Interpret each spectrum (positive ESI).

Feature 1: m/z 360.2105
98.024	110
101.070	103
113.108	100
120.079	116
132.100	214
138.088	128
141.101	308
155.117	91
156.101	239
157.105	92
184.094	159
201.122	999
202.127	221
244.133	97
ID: Tentative composition C16H30N3O6+. Confidence 0.56. RT 3.7 min.
Possible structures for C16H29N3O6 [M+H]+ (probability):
- Asp-Ile-Ile, CCC(C)C(NC(=O)C(NC(=O)C(N)CC(=O)O)C(C)CC)C(=O)O (0.21)
- Asp-Ile-Leu, CCC(C)C(NC(=O)C(N)CC(=O)O)C(=O)NC(CC(C)C)C(=O)O (0.08)
- Asp-Leu-Leu, CC(C)CC(NC(=O)C(CC(C)C)NC(=O)C(N)CC(=O)O)C(=O)O (0.06)
- Asp-Leu-Ile, CCC(C)C(NC(=O)C(CC(C)C)NC(=O)C(N)CC(=O)O)C(=O)O (0.04)
- not listed (0.61)

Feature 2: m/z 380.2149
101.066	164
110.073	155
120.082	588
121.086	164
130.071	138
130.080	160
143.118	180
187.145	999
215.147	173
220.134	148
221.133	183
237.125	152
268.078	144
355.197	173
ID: Tentative composition C19H30N3O5+. A better scan would help confirm this. RT 3.9 min.

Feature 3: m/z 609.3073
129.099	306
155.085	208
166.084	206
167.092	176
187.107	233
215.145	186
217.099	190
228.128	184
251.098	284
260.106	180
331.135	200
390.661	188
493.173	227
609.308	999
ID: Tentative composition C26H50NaO14+. This ion alone may not settle the call. RT 3.9 min.

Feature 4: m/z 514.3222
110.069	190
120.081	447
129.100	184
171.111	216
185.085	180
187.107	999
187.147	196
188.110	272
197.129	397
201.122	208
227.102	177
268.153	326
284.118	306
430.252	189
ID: Ion C24H44N5O7+, likely [M+H]+ of C24H43N5O7; structure open. A better scan would help confirm this. Confidence 0.74. RT 3.9 min.

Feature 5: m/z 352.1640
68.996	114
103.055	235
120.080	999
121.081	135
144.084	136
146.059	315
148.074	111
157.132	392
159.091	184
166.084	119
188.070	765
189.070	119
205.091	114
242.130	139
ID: Likely H-phe-trp-oh, NC(Cc1ccccc1)C(=O)NC(Cc1c[nH]c2ccccc12)C(=O)O or a close isomer (C20H21N3O3, [M+H]+). Class: Carboxylic acids and derivatives. Confidence 0.84. RT 4.0 min.
Possible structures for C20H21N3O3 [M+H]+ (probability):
- H-phe-trp-oh, NC(Cc1ccccc1)C(=O)NC(Cc1c[nH]c2ccccc12)C(=O)O (0.84)
- not listed (0.16)

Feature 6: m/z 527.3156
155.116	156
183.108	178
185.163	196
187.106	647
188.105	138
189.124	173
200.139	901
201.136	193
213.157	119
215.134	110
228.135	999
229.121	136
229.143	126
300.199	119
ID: Ion C24H43N6O7+, likely [M+H]+ of C24H42N6O7; structure open. A better scan would help confirm this. Confidence 0.78. RT 3.6 min.

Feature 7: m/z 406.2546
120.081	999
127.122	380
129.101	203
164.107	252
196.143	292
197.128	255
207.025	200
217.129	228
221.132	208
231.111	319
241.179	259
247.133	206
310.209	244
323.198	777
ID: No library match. No confident formula. Low-mass fragments fit 164.107 C10H14NO+, 127.122 C7H15N2+, 120.081 C8H10N+. Possible markers: 120.081 (phenylalanine immonium). RT 3.9 min.

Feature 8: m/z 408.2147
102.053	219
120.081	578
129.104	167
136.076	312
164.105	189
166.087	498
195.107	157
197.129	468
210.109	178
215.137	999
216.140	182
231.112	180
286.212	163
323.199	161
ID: Tentative composition C20H30N3O6+. A better scan would help confirm this. RT 3.9 min.

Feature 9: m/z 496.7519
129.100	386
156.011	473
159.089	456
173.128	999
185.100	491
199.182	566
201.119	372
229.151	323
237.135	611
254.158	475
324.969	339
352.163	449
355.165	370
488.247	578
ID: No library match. No confident formula. RT 3.6 min.

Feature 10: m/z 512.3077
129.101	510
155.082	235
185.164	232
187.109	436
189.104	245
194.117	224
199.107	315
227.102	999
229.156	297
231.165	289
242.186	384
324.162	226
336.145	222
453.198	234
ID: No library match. No confident formula. RT 4.0 min.

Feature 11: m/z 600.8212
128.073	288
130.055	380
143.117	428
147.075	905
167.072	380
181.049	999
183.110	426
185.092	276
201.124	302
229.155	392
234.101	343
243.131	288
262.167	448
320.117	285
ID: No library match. No confident formula. Low-mass fragments fit 147.075 C5H11N2O3+. RT 4.0 min.

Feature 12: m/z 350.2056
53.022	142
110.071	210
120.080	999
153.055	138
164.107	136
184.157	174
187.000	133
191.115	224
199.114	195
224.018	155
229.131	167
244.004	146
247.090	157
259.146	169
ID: Tentative composition C18H28N3O4+. A better scan would help confirm this. RT 3.9 min.

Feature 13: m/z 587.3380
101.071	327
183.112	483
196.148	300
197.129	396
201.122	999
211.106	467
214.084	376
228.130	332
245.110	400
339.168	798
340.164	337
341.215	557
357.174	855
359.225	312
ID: Tentative composition C26H47N6O9+. Confidence 0.53. RT 3.7 min.

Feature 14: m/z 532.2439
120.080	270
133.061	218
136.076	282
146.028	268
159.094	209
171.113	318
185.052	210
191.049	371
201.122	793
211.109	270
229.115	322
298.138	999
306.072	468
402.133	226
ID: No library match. No confident formula. Low-mass fragments fit 136.076 C8H10NO+, 120.080 C8H10N+. Possible markers: 136.076 (tyrosine immonium), 120.080 (phenylalanine immonium). RT 3.8 min.

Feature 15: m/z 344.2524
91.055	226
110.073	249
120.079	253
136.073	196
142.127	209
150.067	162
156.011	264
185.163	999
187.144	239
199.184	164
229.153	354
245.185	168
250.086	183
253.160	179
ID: Tentative composition C17H34N3O4+. A better scan would help confirm this. Much of the strong signal is not assigned to this ion. RT 3.6 min.

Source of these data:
Listed for the study as a whole: Homo sapiens, Rattus norvegicus
Mass spectrometer: maXis
Preparation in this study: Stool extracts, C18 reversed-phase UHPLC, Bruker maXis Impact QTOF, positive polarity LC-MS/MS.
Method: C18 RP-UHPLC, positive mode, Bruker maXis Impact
Material: stool
Study: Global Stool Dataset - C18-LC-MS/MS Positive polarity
